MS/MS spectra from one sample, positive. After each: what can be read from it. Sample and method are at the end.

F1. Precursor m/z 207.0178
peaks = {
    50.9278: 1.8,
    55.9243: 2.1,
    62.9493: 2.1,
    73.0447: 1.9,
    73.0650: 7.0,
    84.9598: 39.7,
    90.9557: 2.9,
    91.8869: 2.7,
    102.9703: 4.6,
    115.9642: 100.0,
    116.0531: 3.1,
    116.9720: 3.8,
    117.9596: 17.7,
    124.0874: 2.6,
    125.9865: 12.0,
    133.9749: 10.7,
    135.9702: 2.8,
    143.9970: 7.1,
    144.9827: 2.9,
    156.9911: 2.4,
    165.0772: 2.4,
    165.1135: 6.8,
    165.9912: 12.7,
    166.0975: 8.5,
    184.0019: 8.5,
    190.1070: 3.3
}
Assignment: Likely inorganic or metal-containing ion. Estimated probability 0.80. Eluted at 346 s.

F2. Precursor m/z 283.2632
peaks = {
    55.0547: (22.3, "C4H7+"),
    57.0704: (81.1, "C4H9+"),
    67.0546: (28.8, "C5H7+"),
    69.0702: (70.3, "C5H9+"),
    71.0859: (62.3, "C5H11+"),
    80.9480: 17.4,
    81.0700: (38.5, "C6H9+"),
    83.0857: (62.7, "C6H11+"),
    85.1013: (34.8, "C6H13+"),
    93.0699: (24.4, "C7H9+"),
    95.0855: (54.0, "C7H11+"),
    97.0649: (22.1, "C6H9O+"),
    97.1012: (37.9, "C7H13+"),
    107.0856: (32.5, "C8H11+"),
    109.1013: (27.1, "C8H13+"),
    111.1168: (22.2, "C8H15+"),
    121.1015: (47.4, "C9H13+"),
    123.1170: (16.8, "C9H15+"),
    125.0964: (21.8, "C8H13O+"),
    135.1171: (65.2, "C10H15+"),
    139.1120: (20.8, "C9H15O+"),
    149.1327: (28.0, "C11H17+"),
    153.1275: (25.3, "C10H17O+"),
    163.1481: 19.3,
    177.1641: 20.4,
    225.0785: 100.0,
    227.0818: 15.7,
    228.0894: 13.6,
    241.0969: 37.7,
    241.8835: 14.5,
    242.1051: 48.9,
    243.1126: 36.5,
    247.2421: (37.8, "C18H31+ (2 H2O lost)"),
    256.1206: 29.1,
    261.8954: 15.8,
    265.2525: (15.8, "C18H33O+ (H2O lost)")
}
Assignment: The ion is C18H35O2+. Estimated probability 1.00. Eluted at 346 s.

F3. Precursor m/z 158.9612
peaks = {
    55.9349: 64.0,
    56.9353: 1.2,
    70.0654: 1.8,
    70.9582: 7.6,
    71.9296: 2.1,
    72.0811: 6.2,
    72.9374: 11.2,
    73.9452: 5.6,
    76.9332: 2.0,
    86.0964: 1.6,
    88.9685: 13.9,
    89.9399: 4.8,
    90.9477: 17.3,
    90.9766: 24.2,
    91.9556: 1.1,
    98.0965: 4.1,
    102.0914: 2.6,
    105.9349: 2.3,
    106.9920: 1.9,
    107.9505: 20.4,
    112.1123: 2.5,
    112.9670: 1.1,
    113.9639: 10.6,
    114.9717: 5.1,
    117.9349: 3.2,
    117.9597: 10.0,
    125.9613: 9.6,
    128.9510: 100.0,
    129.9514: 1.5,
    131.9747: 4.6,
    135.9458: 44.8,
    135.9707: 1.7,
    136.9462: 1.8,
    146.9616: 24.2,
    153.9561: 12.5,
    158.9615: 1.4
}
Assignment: Likely inorganic or metal-containing ion. Estimated probability 0.80. Eluted at 347 s.

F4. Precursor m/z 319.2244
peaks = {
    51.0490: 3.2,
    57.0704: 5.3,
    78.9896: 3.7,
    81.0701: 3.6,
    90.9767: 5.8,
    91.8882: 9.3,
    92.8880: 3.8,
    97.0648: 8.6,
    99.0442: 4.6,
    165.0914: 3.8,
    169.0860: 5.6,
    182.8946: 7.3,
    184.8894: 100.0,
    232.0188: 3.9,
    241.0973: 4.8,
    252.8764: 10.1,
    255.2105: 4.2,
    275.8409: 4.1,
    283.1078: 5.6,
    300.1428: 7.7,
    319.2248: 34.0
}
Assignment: Ion formula probably C18H32NaO3+. A better scan would help confirm this. Much of the strong signal is not assigned to this ion. Eluted at 350 s.

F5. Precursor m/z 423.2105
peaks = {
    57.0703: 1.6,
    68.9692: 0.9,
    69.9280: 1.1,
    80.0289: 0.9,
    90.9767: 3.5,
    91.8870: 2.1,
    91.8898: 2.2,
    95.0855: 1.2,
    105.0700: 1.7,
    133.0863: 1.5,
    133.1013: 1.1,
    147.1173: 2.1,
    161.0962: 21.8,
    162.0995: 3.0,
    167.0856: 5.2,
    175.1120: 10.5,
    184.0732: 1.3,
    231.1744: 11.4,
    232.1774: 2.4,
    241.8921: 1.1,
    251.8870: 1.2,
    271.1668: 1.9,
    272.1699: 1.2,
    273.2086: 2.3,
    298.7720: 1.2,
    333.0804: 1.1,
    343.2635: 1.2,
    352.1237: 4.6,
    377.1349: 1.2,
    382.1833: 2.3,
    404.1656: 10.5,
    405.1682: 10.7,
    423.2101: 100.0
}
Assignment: Fragments with one fitting formula: 147.1173 C11H15+, 133.1013 C10H13+, 133.0863 C6H13O3+, 105.0700 C8H9+, 95.0855 C7H11+, 57.0703 C4H9+. Formula: undetermined. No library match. Eluted at 350 s.

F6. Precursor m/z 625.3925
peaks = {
    54.0165: 4.7,
    57.0340: (8.6, "C3H5O+"),
    57.0704: (6.5, "C4H9+"),
    59.0496: (73.1, "C3H7O+"),
    62.9106: 6.5,
    64.9779: 6.3,
    69.0703: (11.0, "C5H9+"),
    87.0443: (28.8, "C4H7O2+"),
    87.0804: (6.4, "C5H11O+"),
    89.0598: (100.0, "C4H9O2+"),
    91.8881: 16.4,
    101.0599: (15.5, "C5H9O2+"),
    103.0758: (25.3, "C5H11O2+"),
    130.9760: 5.8,
    133.0864: (43.3, "C6H13O3+"),
    139.1128: (7.5, "C9H15O+"),
    147.1019: (11.3, "C7H15O3+"),
    162.1964: 6.4,
    177.1124: (10.2, "C8H17O4+"),
    191.1288: (9.3, "C9H19O4+"),
    198.0235: 7.4,
    213.0878: 6.7,
    221.9461: 6.4,
    222.0744: 7.0,
    266.7722: 7.1,
    268.8483: 7.8,
    283.1522: (7.6, "C13H24NaO5+"),
    296.7457: 8.8,
    297.1682: (12.6, "C14H26NaO5+"),
    384.4624: 7.3,
    622.5775: 7.8,
    625.3915: (92.0, "C32H58NaO10+ precursor")
}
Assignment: C32H58NaO10+; most likely C32H58O10 as [M+Na]+. No structure assigned. This ion alone may not settle the call. Estimated probability 0.72. Eluted at 351 s.

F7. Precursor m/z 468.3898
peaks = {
    57.0703: 1.6,
    59.0496: 1.5,
    87.0442: 2.6,
    89.0598: 100.0,
    90.0631: 4.4,
    133.0863: 58.6,
    134.0896: 4.2,
    169.0264: 1.9,
    177.1125: 13.4,
    195.1233: 2.3,
    239.1492: 3.8,
    283.1753: (41.0, "C12H27O7+"),
    284.1787: 6.0,
    295.3196: 1.7
}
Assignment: C24H54NO7+; most likely C24H50O7 as [M+NH4]+. No structure assigned. Estimated probability 0.90. Eluted at 352 s.
Candidates for C24H50O7 [M+NH4]+, with the chance of each: Hexaethylene glycol monododecyl ether, CCCCCCCCCCCCOCCOCCOCCOCCOCCOCCO 0.15; CCCCCCCCCCC(C)OCCOCCOCCOCCOCCOCCO (in silico) 0.05; CCCCCCCC(CCCC)OCCOCCOCCOCCOCCOCCO 0.04; not listed 0.76

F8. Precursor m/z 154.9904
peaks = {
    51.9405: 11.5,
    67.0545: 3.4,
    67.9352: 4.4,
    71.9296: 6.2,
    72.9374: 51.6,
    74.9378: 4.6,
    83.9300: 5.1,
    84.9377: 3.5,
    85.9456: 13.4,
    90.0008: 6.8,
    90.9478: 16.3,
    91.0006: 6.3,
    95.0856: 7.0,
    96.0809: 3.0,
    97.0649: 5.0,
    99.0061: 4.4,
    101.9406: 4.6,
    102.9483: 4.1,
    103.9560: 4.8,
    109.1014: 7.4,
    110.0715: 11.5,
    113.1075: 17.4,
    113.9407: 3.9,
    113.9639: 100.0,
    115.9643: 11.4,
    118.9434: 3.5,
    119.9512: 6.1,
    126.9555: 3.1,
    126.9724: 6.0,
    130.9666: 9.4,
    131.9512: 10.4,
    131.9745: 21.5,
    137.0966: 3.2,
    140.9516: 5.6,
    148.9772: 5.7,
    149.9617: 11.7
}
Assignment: Probably not a sample metabolite as such: iron adduct ion, FeC4H7N2O+. Estimated probability 0.94. Eluted at 352 s.

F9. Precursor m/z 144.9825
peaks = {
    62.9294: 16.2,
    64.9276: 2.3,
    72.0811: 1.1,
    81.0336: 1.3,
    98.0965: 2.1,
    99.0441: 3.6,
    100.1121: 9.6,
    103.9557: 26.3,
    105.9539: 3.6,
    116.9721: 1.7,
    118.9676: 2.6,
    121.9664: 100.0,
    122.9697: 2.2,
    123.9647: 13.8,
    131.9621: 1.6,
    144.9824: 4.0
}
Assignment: Likely inorganic or metal-containing ion. Estimated probability 0.80. Eluted at 354 s.

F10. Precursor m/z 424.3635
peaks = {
    57.0704: 3.1,
    71.0858: 2.3,
    73.0650: 1.3,
    85.0286: 1.4,
    85.1010: 1.6,
    89.0598: 100.0,
    90.0630: 4.3,
    90.9766: 3.8,
    91.8874: 3.9,
    91.8902: 2.0,
    107.0702: 1.2,
    110.0600: 1.2,
    133.0863: 64.4,
    134.0896: 6.3,
    151.0169: 1.2,
    151.0964: (5.6, "C6H15O4+"),
    152.0995: 1.3,
    161.1324: 1.3,
    177.1122: 9.4,
    195.1231: (5.8, "C8H19O5+"),
    231.0970: 1.8,
    239.1490: (62.9, "C10H23O6+"),
    239.9744: 1.1,
    240.1525: 7.2,
    241.1530: 1.2,
    316.0688: 1.1,
    387.9154: 1.5
}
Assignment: [M+NH4]+ of C22H46O6; probably Laureth-5, CCCCCCCCCCCCOCCOCCOCCOCCOCCO or a near isomer. Estimated probability 0.78. Eluted at 354 s.
Candidates for C22H46O6 [M+NH4]+, with the chance of each: Laureth-5, CCCCCCCCCCCCOCCOCCOCCOCCOCCO 0.49; CCCCCCCCCCC(C)OCCOCCOCCOCCOCCO 0.17; CCCCCCCCCC(CC)OCCOCCOCCOCCOCCO 0.09; CCCCCCCC(CCCC)OCCOCCOCCOCCOCCO 0.04; not listed 0.21

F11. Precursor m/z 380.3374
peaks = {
    57.0703: 2.3,
    59.0496: 1.3,
    71.0858: 1.8,
    89.0598: 87.6,
    90.0631: 3.9,
    91.8864: 1.5,
    91.8891: 2.0,
    107.0704: (6.3, "C4H11O3+"),
    133.0863: 45.2,
    134.0895: 3.3,
    151.0966: (6.9, "C6H15O4+"),
    177.1125: 9.1,
    184.0738: 1.5,
    195.1233: (100.0, "C8H19O5+"),
    196.1266: 7.8
}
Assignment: Tentatively 3,6,9,12-Tetraoxatetracosan-1-ol, CCCCCCCCCCCCOCCOCCOCCOCCO or a related isomer (C20H42O5, [M+NH4]+). Estimated probability 0.69. Eluted at 355 s.
Candidates for C20H42O5 [M+NH4]+, with the chance of each: 3,6,9,12-Tetraoxatetracosan-1-ol, CCCCCCCCCCCCOCCOCCOCCOCCO 0.69; 2-[2-[2-(2-dodecan-2-yloxyethoxy)ethoxy]ethoxy]ethanol, CCCCCCCCCCC(C)OCCOCCOCCOCCO 0.09; 2-[2-[2-(2-dodecan-3-yloxyethoxy)ethoxy]ethoxy]ethanol, CCCCCCCCCC(CC)OCCOCCOCCOCCO 0.06; not listed 0.16

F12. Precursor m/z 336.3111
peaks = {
    50.9910: 1.3,
    57.0340: 1.3,
    57.0703: 4.0,
    62.0911: 1.2,
    63.0445: 1.5,
    64.9777: 1.8,
    67.0545: 1.7,
    69.0702: 1.8,
    71.0858: 3.2,
    76.0395: 1.6,
    81.0700: 3.5,
    85.1013: 2.8,
    89.0598: 84.6,
    90.0632: 2.8,
    90.9767: 1.9,
    91.8875: 2.3,
    91.8900: 2.1,
    95.0856: 2.0,
    97.0650: 2.0,
    107.0704: 3.6,
    109.1015: 1.6,
    121.1013: 1.5,
    123.0417: 2.2,
    133.0863: 13.5,
    134.0900: 1.4,
    151.0967: (100.0, "C6H15O4+"),
    152.1001: 5.7,
    158.9634: 1.8,
    296.1513: 2.8,
    307.1645: 1.4
}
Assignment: [M+NH4]+ of C18H38O4; probably Triethylene Glycol Monododecyl Ether, CCCCCCCCCCCCOCCOCCOCCO or a near isomer. Class: Organooxygen compounds. Estimated probability 0.77. Eluted at 356 s.
Candidates for C18H38O4 [M+NH4]+, with the chance of each: Triethylene Glycol Monododecyl Ether, CCCCCCCCCCCCOCCOCCOCCO 0.77; 2-[2-(2-dodecan-2-yloxyethoxy)ethoxy]ethanol, CCCCCCCCCCC(C)OCCOCCOCCO 0.05; 2-[2-(2-dodecan-3-yloxyethoxy)ethoxy]ethanol, CCCCCCCCCC(CC)OCCOCCOCCO 0.04; not listed 0.14

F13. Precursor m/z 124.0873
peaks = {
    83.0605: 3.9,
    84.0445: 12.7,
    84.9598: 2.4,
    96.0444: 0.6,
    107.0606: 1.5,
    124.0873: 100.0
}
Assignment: Ion formula probably C6H10N3+. Eluted at 357 s.

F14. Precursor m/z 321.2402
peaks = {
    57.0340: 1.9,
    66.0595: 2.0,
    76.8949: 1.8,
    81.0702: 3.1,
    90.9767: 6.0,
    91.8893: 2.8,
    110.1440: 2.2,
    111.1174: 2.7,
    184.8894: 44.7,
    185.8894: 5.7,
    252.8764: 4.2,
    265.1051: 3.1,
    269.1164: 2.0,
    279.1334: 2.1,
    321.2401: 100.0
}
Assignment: The ion is C18H34NaO3+. This ion alone may not settle the call. Eluted at 357 s.

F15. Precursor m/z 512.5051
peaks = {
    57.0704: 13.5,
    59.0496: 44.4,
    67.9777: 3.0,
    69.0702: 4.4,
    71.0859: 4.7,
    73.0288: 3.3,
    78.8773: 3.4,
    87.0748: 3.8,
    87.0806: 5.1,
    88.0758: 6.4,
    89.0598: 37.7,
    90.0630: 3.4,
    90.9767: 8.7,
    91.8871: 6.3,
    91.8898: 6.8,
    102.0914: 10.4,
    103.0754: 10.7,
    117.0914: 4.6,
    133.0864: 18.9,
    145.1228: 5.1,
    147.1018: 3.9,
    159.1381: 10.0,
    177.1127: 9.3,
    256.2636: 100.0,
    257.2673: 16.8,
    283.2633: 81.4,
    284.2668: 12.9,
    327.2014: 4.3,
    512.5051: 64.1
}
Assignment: Fragments with one fitting formula: 159.1381 C9H19O2+, 145.1228 C8H17O2+, 133.0864 C6H13O3+, 103.0754 C5H11O2+, 102.0914 C5H12NO+, 89.0598 C4H9O2+, 88.0758 C4H10NO+, 87.0806 C5H11O+, 59.0496 C3H7O+, 57.0704 C4H9+. Often a marker: 133.0864 (polyethylene glycol unit), 89.0598 (polyethylene glycol unit); isomers are possible. Formula: undetermined. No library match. Eluted at 357 s.

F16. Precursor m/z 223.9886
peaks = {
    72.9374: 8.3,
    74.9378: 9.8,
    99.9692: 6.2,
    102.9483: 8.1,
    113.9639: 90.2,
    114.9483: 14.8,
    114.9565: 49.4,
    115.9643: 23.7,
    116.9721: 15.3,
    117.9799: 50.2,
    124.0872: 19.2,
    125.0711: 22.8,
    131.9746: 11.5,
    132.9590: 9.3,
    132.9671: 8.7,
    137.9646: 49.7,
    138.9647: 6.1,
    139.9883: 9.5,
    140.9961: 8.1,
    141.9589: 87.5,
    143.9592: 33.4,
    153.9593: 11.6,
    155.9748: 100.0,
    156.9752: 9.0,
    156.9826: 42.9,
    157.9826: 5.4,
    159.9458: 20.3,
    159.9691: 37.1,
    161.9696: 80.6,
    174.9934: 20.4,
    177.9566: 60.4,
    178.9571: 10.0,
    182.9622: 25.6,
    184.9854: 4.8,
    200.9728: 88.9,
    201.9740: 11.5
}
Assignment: Likely inorganic or metal-containing ion. Estimated probability 0.80. Eluted at 358 s.

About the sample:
Source: Homo sapiens
Instrument: Q Exactive
Study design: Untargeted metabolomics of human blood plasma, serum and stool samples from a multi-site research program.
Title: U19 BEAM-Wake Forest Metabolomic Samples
Keywords: Serum, Plasma, Fecal
